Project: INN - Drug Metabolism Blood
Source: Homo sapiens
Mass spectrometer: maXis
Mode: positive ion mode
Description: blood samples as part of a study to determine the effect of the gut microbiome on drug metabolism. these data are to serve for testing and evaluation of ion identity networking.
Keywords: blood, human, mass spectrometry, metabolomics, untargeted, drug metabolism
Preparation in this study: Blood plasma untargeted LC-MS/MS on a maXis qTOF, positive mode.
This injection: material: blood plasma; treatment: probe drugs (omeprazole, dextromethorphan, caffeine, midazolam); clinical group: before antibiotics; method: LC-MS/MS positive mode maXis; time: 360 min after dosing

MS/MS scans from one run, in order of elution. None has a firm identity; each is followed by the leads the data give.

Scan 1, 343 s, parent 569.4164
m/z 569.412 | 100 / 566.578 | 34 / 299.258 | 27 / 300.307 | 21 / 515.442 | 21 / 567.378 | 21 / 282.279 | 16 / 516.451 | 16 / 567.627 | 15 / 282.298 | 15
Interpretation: Tentative composition C34H58NaO5+. This ion alone may not settle the call. Some main peaks are unassigned, so the spectrum may be mixed.

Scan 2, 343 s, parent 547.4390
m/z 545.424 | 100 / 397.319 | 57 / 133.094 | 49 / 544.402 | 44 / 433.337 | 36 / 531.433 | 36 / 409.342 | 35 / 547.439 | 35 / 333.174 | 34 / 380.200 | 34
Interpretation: Tentative composition C34H59O5+. A better scan would help confirm this. Some main peaks are unassigned, so the spectrum may be mixed.

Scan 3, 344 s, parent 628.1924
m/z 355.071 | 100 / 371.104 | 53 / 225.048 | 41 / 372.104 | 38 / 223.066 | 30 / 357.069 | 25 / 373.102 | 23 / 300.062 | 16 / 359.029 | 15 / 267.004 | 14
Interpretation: Likely siloxane background ion.

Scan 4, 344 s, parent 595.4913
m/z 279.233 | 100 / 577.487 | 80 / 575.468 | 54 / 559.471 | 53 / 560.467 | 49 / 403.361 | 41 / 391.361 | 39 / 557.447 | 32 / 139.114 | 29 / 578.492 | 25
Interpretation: Tentative composition C36H67O6+.

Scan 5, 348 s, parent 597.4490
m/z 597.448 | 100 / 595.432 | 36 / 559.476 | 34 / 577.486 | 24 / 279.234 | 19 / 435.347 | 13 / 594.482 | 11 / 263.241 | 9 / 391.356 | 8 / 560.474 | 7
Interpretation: No annotation.

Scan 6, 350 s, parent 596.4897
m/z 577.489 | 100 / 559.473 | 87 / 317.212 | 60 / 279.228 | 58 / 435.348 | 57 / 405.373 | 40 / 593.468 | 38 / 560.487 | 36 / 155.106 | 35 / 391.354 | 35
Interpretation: Tentative composition C36H67O6+. What was isolated is the M+1 isotope of that ion.

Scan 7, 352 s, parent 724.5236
m/z 361.275 | 100 C23H37O3+ / 364.264 | 51 / 724.524 | 43 C41H75NO7P+ precursor / 362.282 | 23 / 685.429 | 17 / 583.510 | 16 C39H67O3+ / 722.366 | 11 / 203.179 | 9 C15H23+ / 279.270 | 8 C19H35O+ / 584.499 | 7
Interpretation: Likely the lipid PE O-36:5 (C41H74NO7P, [M+H]+).

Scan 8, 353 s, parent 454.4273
m/z 436.417 | 100 C28H54NO2+ (loss of H2O) / 454.431 | 39 / 166.124 | 31 C10H16NO+ / 437.423 | 24 / 413.267 | 19 / 408.414 | 19 / 138.128 | 18 C9H16N+ / 184.137 | 18 / 270.316 | 11 C18H40N+ / 409.436 | 8
Interpretation: Tentative composition C28H56NO3+.

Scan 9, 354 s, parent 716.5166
m/z 575.500 | 100 C37H67O4+ / 576.506 | 50 / 409.323 | 28 / 714.403 | 20 / 356.865 | 14 / 713.570 | 14 / 655.544 | 13 / 676.209 | 13 / 713.660 | 13 / 364.691 | 12
Interpretation: Likely the lipid PE 34:2 (C39H74NO8P, [M+H]+).

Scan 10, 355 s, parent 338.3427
m/z 338.344 | 100 C22H44NO+ precursor / 321.318 | 25 C22H41O+ (loss of NH3) / 303.305 | 10 C22H39+ (loss of H2O + NH3) / 97.102 | 6 C7H13+ / 121.102 | 6 C9H13+ / 135.118 | 5 C10H15+ / 83.085 | 5 C6H11+ / 142.123 | 5 C8H16NO+ / 322.321 | 5 / 149.133 | 5 C11H17+
Interpretation: A weak lead: FA 22:1 amide, C22H43NO, [M+H]+.

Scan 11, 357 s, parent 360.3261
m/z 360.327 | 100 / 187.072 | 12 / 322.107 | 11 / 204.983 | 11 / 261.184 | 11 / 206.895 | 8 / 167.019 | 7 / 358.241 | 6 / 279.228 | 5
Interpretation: Tentative composition C22H43NNaO+. This ion alone may not settle the call.

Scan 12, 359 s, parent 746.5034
m/z 361.276 | 100 C23H37O3+ / 746.511 | 55 C43H73NO7P+ precursor / 609.521 | 32 / 385.272 | 25 / 364.262 | 18 / 601.522 | 18 C39H69O4+ / 149.134 | 18 C11H17+ / 164.007 | 13 / 362.279 | 13 / 703.470 | 13 C41H68O7P+ (loss of C2H5N)
Interpretation: A weak lead: PE O-38:8, C43H72NO7P, [M+H]+. A better scan would help confirm this.

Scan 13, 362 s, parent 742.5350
m/z 601.519 | 100 C39H69O4+ / 602.518 | 54 C38H68NO4+ / 603.548 | 22 / 385.268 | 18 / 573.438 | 15 / 605.493 | 15 / 703.467 | 15 / 475.804 | 14 / 456.978 | 13 / 249.866 | 12
Interpretation: Tentative composition C41H77NO8P+.

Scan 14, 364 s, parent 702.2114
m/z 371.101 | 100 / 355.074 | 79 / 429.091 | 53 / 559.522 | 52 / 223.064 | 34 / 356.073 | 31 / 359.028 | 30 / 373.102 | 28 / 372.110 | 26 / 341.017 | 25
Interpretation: Likely siloxane background ion. A better scan would help confirm this.

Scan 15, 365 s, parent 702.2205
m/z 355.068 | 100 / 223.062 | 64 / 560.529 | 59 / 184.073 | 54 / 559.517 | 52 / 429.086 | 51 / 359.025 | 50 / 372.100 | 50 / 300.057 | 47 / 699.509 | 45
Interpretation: Likely siloxane background ion. A better scan would help confirm this.

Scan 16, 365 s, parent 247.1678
m/z 124.088 | 100 C6H10N3+ / 247.169 | 15 C12H19N6+ precursor / 125.091 | 14 / 148.086 | 8 C8H10N3+ (loss of C4H9N3) / 80.946 | 7 / 165.115 | 7 C8H13N4+ (loss of C4H6N2) / 139.996 | 6
Interpretation: Tentative composition C12H19N6+. A better scan would help confirm this.

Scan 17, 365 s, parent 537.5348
m/z 282.280 | 100 C18H36NO+ / 537.536 | 99 C34H69N2O2+ precursor / 299.307 | 53 C18H39N2O+ / 281.296 | 37 C18H37N2+ / 283.284 | 21 / 300.310 | 13
Interpretation: Tentatively N-[2-(hexadecanoylamino)ethyl]hexadecanamide, CCCCCCCCCCCCCCCC(=O)NCCNC(=O)CCCCCCCCCCCCCCC or a related isomer (C34H68N2O2, [M+H]+).
Possible structures for C34H68N2O2 [M+H]+ (probability): N-[2-(hexadecanoylamino)ethyl]hexadecanamide, CCCCCCCCCCCCCCCC(=O)NCCNC(=O)CCCCCCCCCCCCCCC, p=68% | something else, p=32%

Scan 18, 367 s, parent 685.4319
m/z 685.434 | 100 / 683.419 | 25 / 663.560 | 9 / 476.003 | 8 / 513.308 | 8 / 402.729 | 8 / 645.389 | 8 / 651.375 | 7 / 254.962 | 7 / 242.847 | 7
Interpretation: Tentative composition C42H63NaO4P+. This ion alone may not settle the call.

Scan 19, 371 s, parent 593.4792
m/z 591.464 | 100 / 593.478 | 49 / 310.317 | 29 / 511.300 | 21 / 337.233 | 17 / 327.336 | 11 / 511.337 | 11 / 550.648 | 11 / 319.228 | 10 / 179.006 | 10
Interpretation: Tentative composition C36H65O6+.

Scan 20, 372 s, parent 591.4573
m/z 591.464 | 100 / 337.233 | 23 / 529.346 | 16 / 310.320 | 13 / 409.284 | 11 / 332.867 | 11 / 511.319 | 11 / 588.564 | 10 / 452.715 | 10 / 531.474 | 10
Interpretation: Tentative composition C36H63O6+. A better scan would help confirm this.

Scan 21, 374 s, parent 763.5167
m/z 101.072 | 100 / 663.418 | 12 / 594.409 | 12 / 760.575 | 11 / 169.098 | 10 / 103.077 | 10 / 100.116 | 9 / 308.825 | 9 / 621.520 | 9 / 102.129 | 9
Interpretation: Tentative composition C42H77NaO8P+. This ion alone may not settle the call.

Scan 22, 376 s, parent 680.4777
m/z 663.453 | 100 C42H64O4P+ (loss of NH3) / 664.456 | 68 C41H63NO4P+ (loss of CH4) / 607.383 | 49 / 551.336 | 33 / 495.278 | 25 / 552.329 | 17 C33H47NO4P+ / 383.144 | 15 C22H24O4P+ / 608.399 | 14 / 342.769 | 13 / 512.372 | 12
Interpretation: Tentative composition C42H67NO4P+. A better scan would help confirm this.

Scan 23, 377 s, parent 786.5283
m/z 124.087 | 100 / 123.090 | 17 / 607.396 | 13 C31H60O9P+ / 284.814 | 11 / 663.449 | 11 / 551.320 | 10 / 125.087 | 9 / 665.467 | 9 / 664.440 | 7 / 118.087 | 7 C5H12NO2+
Interpretation: Tentative composition C42H77NO10P+. A better scan would help confirm this.

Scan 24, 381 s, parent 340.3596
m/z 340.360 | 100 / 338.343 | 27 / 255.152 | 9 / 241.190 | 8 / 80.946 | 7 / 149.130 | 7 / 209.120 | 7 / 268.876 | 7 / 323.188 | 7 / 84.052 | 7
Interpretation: Tentative composition C22H46NO+. A better scan would help confirm this.

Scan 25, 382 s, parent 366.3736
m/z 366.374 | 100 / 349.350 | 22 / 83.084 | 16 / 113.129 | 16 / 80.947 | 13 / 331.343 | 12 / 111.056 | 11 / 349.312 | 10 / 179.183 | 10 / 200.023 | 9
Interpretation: Tentative composition C24H48NO+.

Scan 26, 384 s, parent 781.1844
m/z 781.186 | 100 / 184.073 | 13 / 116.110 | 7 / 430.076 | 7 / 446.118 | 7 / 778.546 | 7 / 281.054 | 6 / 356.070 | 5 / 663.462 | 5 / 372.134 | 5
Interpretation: No confident match or formula.

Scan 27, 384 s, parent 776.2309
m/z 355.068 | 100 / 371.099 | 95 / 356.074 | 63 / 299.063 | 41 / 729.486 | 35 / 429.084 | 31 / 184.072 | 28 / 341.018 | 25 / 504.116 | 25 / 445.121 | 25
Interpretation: Likely siloxane background ion. A better scan would help confirm this.

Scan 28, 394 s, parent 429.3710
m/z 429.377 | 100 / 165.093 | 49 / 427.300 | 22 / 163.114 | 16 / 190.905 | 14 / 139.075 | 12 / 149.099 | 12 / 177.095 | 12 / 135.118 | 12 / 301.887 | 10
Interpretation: The ion is C29H49O2+. A better scan would help confirm this.

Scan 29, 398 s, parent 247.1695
m/z 124.088 | 100 C6H10N3+ / 80.948 | 16 / 125.088 | 13 / 247.167 | 9 C12H19N6+ precursor / 148.088 | 6 C8H10N3+ (loss of C4H9N3) / 207.155 | 5 / 235.905 | 4
Interpretation: Tentative composition C12H19N6+. A better scan would help confirm this.

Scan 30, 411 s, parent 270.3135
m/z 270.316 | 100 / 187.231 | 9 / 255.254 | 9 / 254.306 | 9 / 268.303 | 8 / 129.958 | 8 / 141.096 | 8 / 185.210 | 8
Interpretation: Tentative composition C18H40N+. A better scan would help confirm this.

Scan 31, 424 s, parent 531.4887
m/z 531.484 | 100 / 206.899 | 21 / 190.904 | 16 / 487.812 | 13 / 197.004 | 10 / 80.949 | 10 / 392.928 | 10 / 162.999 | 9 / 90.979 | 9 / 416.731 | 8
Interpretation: The ion is C32H64N2NaO2+. This ion alone may not settle the call.

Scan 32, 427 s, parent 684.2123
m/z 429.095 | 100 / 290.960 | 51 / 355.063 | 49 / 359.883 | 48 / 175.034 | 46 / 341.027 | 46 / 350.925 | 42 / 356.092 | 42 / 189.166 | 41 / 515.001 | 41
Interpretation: Likely siloxane background ion. A better scan would help confirm this.

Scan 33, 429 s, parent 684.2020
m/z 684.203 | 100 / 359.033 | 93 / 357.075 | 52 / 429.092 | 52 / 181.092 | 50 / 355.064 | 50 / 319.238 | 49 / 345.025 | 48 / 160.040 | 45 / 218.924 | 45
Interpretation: Likely siloxane background ion. A better scan would help confirm this.

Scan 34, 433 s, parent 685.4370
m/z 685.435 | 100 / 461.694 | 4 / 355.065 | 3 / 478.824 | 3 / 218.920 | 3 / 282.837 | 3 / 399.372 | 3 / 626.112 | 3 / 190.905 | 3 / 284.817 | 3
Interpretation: Likely siloxane background ion. A better scan would help confirm this.
